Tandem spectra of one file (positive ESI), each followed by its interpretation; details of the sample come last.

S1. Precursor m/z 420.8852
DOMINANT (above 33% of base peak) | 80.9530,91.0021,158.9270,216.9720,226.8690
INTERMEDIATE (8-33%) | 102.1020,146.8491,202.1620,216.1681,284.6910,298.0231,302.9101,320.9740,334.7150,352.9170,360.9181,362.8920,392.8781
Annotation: Reads as inorganic or metal-containing ion. Retention time: 326 s.

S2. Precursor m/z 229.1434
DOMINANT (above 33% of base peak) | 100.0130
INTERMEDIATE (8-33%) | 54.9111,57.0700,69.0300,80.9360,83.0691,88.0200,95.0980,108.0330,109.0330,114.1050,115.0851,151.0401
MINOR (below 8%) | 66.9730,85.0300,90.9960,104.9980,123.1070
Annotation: Ion formula probably C12H21O4+. Another ion of the same compound would help confirm this. Retention time: 326 s.

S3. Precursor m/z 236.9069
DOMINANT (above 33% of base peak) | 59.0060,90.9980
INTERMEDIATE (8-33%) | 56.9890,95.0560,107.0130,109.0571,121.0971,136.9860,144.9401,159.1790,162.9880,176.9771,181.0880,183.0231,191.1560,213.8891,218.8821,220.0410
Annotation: Not annotated. Retention time: 326 s.

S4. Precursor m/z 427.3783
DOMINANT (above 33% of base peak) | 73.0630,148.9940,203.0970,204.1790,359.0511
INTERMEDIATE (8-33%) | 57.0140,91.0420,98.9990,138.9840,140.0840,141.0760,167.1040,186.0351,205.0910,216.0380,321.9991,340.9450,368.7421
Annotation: The ion is C26H51O4+. This scan alone may not settle the call. Much of the strong signal is not assigned to this ion. Retention time: 326 s.

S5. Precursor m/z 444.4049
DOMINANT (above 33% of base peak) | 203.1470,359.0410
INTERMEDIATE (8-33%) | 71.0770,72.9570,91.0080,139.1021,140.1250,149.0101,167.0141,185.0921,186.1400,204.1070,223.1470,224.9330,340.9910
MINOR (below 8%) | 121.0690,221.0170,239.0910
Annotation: Ion formula probably C26H54NO4+. Much of the strong signal is not assigned to this ion. Retention time: 326 s.

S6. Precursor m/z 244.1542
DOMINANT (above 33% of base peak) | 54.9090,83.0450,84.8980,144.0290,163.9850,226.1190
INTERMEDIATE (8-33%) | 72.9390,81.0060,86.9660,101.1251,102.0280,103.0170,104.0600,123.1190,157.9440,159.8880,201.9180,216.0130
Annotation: Ion formula probably C12H22NO4+. Much of the strong signal is not assigned to this ion. Retention time: 326 s.

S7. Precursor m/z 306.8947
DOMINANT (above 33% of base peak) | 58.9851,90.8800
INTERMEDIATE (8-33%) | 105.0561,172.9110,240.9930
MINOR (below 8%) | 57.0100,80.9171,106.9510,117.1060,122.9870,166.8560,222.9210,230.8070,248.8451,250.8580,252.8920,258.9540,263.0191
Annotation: Reads as inorganic or metal-containing ion. Retention time: 327 s.

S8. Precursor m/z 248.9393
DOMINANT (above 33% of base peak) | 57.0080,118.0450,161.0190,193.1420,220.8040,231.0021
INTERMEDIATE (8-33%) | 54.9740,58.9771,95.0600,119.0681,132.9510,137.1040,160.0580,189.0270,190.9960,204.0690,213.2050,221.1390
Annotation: No confident match or formula. Retention time: 327 s.

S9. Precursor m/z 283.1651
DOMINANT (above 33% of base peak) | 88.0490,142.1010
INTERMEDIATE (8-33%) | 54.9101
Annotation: Ion formula probably C14H23N2O4+. This scan alone may not settle the call. Much of the strong signal is not assigned to this ion. Retention time: 327 s.

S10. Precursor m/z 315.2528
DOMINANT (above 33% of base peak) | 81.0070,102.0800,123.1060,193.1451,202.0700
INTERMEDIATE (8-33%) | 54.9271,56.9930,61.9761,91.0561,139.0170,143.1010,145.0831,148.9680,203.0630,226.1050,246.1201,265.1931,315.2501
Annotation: Ion formula probably C18H35O4+. This scan alone may not settle the call. Much of the strong signal is not assigned to this ion. Retention time: 327 s.

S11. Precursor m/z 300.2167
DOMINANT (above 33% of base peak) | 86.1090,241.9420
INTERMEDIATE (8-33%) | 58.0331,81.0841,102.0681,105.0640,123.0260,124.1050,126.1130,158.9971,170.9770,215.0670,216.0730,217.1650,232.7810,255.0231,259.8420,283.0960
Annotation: Ion formula probably C16H30NO4+. This scan alone may not settle the call. Much of the strong signal is not assigned to this ion. Retention time: 328 s.

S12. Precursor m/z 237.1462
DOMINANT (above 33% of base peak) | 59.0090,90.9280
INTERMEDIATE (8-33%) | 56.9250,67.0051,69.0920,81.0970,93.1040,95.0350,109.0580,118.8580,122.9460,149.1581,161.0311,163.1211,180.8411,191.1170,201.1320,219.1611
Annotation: No annotation. Retention time: 328 s.

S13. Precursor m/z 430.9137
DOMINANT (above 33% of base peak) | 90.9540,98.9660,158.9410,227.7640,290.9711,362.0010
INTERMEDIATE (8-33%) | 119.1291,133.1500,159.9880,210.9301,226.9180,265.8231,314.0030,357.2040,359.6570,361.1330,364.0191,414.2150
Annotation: Reads as inorganic or metal-containing ion. This scan alone may not settle the call. Retention time: 328 s.

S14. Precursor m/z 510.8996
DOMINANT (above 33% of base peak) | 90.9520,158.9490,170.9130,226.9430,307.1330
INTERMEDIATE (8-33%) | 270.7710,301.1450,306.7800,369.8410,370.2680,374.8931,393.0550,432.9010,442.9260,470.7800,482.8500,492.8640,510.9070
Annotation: Reads as inorganic or metal-containing ion. Retention time: 328 s.

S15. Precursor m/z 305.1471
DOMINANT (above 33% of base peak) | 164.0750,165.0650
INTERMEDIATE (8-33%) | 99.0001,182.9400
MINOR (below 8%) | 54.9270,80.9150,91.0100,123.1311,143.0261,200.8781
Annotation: The ion is C14H22N2NaO4+. This scan alone may not settle the call. Much of the strong signal is not assigned to this ion. Retention time: 331 s.

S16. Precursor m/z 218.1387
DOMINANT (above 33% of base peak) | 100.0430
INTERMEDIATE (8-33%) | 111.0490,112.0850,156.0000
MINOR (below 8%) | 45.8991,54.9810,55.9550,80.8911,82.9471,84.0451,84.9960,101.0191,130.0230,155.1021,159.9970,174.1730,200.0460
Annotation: Ion formula probably C10H20NO4+. Much of the strong signal is not assigned to this ion. Retention time: 331 s.

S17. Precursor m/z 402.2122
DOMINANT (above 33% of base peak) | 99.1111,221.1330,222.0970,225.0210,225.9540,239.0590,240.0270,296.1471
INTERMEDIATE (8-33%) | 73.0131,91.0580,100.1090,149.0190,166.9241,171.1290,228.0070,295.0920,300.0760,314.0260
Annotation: Reads as siloxane background ion. This scan alone may not settle the call. Retention time: 331 s.

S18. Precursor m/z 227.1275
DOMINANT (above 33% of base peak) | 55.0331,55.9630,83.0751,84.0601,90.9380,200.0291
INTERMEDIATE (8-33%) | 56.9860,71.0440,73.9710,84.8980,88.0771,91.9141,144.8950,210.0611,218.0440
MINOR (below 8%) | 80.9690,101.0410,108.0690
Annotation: The ion is C12H19O4+. This scan alone may not settle the call. Much of the strong signal is not assigned to this ion. Retention time: 331 s.

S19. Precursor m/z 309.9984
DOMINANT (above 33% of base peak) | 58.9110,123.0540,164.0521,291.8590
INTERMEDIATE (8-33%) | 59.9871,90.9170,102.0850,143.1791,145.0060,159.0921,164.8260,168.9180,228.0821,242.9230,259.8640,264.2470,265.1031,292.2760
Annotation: Unknown. Retention time: 331 s.

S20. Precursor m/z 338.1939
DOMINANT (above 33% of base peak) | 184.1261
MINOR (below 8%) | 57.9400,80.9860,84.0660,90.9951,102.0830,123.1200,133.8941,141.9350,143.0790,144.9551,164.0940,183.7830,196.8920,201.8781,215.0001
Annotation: The ion is C16H29NNaO5+. Another ion of the same compound would help confirm this. Retention time: 331 s.

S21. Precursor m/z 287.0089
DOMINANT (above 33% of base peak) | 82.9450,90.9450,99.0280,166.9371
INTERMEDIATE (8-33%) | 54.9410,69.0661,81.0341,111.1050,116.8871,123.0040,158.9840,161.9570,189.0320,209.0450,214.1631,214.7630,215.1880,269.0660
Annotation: Losses from the precursor: H3PO4 to 189.0320. Retention time: 331 s.

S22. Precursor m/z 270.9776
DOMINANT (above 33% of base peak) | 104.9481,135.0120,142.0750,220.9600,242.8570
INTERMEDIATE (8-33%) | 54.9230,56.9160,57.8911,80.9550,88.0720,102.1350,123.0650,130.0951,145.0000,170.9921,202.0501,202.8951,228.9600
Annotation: Unassigned. Retention time: 333 s.

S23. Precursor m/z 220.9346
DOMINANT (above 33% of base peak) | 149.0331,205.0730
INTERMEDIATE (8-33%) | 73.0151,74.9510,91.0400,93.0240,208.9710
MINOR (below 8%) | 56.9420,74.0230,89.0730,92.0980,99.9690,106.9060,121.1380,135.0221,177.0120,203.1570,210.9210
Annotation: Reads as siloxane background ion. This scan alone may not settle the call. Retention time: 334 s.

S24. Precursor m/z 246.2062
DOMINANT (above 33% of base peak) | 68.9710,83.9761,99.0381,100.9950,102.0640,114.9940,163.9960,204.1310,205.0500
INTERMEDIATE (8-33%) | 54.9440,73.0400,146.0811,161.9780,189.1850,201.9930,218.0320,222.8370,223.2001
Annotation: Ion formula probably C13H28NO3+. Much of the strong signal is not assigned to this ion. Retention time: 334 s.

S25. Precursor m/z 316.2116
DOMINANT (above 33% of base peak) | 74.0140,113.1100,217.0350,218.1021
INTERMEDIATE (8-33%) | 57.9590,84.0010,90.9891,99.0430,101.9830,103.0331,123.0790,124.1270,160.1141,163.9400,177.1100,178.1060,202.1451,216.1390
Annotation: The ion is C16H30NO5+. This scan alone may not settle the call. Much of the strong signal is not assigned to this ion. Retention time: 334 s.

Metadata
Sample origin: Homo sapiens
Mass spectrometer: Orbitrap Eclipse
Study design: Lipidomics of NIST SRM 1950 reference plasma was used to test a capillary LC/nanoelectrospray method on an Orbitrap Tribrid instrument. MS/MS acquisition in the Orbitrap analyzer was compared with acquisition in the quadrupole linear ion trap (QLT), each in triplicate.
Method: MS/MS in quadrupole linear ion trap
Material: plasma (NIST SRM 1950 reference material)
Study: Maximizing MS/MS Acquisition for Lipidomics Using Capillary Separation and Orbitrap Tribrid Mass Spectrometer
Tags: lipidomics, nanoLC, tribrid instrument
Accession: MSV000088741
